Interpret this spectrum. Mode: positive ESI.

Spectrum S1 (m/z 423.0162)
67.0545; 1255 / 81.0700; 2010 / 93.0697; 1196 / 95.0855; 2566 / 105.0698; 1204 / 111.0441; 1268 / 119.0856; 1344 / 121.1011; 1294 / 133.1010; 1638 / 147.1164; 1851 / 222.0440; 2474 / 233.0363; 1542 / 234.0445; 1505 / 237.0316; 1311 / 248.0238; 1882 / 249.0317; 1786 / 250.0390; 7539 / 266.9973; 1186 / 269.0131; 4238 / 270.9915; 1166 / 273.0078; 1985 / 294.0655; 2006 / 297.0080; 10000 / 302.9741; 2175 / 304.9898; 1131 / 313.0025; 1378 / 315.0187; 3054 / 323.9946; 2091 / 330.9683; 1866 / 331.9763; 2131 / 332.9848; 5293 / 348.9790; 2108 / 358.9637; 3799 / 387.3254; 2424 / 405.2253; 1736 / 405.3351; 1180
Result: Best ion formula, uncertain: C17H18Cl3O6+. This ion alone may not settle the call. (p = 0.69). RT = 5.7 min.
Assigned peaks: 358.9637: C15H10Cl3O4+ (C2H8O2 lost); 348.9790: C14H12Cl3O4+ (C3H6O2 lost); 332.9848: C14H12Cl3O3+ (C3H6O3 lost); 331.9763: C14H11Cl3O3+•; 330.9683: C14H10Cl3O3+ (C3H8O3 lost); 323.9946: C15H10Cl2O4+•; 315.0187: C14H13Cl2O4+; 313.0025: C14H11Cl2O4+; 304.9898: C13H12Cl3O2+; 302.9741: C13H10Cl3O2+; 297.0080: C14H11Cl2O3+; 294.0655: C15H15ClO4+•; 273.0078: C12H11Cl2O3+; 270.9915: C12H9Cl2O3+; 269.0131: C13H11Cl2O2+; 266.9973: C13H9Cl2O2+; 250.0390: C13H11ClO3+•; 249.0317: C13H10ClO3+; 248.0238: C13H9ClO3+•; 237.0316: C12H10ClO3+; 234.0445: C13H11ClO2+•; 233.0363: C13H10ClO2+; 222.0440: C12H11ClO2+•; 119.0856: C9H11+; 111.0441: C6H7O2+; 105.0698: C8H9+; 95.0855: C7H11+; 93.0697: C7H9+; 81.0700: C6H9+; 67.0545: C5H7+

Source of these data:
Source given for the study: environmental samples
Mass spectrometer: Q Exactive
Method: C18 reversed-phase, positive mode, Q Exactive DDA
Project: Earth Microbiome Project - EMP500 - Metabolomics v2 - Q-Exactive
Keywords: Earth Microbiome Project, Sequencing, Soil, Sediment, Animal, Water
